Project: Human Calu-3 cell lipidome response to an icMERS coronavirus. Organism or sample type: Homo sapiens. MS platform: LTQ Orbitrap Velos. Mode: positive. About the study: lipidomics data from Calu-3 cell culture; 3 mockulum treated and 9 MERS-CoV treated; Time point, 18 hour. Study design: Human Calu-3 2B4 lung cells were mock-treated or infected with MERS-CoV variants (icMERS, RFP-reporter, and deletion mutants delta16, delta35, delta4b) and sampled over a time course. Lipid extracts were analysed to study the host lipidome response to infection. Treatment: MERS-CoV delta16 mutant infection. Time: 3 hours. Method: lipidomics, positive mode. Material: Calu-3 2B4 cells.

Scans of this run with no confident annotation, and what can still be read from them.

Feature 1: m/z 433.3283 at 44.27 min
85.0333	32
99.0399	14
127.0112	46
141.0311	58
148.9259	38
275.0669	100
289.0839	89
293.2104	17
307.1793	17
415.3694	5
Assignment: Ion formula probably C27H45O4+. This scan alone may not settle the call. Some main peaks are unassigned, so the spectrum may be mixed.

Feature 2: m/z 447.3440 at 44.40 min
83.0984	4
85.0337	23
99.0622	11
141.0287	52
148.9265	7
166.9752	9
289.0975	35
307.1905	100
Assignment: The ion is C28H47O4+. Some main peaks are unassigned, so the spectrum may be mixed.

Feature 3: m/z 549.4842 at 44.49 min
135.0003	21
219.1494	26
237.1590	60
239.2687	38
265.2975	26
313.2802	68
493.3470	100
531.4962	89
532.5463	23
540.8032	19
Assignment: The ion is C35H65O4+. This scan alone may not settle the call. Some main peaks are unassigned, so the spectrum may be mixed.

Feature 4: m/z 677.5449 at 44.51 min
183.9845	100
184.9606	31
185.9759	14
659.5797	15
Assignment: Reads as inorganic or metal-containing ion. This scan alone may not settle the call.

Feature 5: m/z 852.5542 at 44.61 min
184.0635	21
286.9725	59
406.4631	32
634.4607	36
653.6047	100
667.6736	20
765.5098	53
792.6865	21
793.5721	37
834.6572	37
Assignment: Ion formula probably C43H83NO13P+. Another ion of the same compound would help confirm this.

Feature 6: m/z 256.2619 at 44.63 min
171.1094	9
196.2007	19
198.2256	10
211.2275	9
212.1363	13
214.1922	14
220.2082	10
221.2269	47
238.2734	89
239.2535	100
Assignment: Ion formula probably C16H34NO+. Some main peaks are unassigned, so the spectrum may be mixed.

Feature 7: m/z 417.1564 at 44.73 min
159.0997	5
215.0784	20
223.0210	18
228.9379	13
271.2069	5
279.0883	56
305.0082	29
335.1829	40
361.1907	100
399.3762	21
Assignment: Ion formula probably C19H31O6P2+. This scan alone may not settle the call. Some main peaks are unassigned, so the spectrum may be mixed.

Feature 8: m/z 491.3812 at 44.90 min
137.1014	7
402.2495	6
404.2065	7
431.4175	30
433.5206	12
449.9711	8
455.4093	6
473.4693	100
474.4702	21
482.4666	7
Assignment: Ion formula probably C29H51N2O4+. This scan alone may not settle the call. Some main peaks are unassigned, so the spectrum may be mixed.

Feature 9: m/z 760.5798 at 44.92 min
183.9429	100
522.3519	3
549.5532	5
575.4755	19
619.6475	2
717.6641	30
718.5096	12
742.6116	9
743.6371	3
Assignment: The ion is C42H83NO8P+. This scan alone may not settle the call. Some main peaks are unassigned, so the spectrum may be mixed.

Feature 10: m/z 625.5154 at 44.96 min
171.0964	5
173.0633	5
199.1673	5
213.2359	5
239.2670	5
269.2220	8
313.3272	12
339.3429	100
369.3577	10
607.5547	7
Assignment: The ion is C41H69O4+. This scan alone may not settle the call. Some main peaks are unassigned, so the spectrum may be mixed.

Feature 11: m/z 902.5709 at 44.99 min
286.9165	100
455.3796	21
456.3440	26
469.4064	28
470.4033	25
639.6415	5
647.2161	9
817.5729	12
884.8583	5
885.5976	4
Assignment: Ion formula probably C47H85NO13P+. Another ion of the same compound would help confirm this.

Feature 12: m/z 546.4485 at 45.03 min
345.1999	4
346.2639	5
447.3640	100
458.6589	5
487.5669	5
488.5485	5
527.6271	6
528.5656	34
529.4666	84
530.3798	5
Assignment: Ion formula probably C34H60NO4+.

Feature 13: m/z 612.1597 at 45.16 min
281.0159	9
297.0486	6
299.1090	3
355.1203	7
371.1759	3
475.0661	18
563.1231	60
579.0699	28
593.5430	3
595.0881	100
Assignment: Reads as siloxane background ion. This scan alone may not settle the call.

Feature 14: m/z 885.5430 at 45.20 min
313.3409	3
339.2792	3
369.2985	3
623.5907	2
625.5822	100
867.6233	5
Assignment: A weak lead: PI 38:5, C47H81O13P, [M+H]+. This scan alone may not settle the call.

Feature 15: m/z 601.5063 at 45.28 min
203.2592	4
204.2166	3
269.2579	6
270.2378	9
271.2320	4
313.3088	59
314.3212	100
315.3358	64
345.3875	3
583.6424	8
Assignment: Ion formula probably C39H67O4+. What was isolated is the M+2 isotope of that ion.
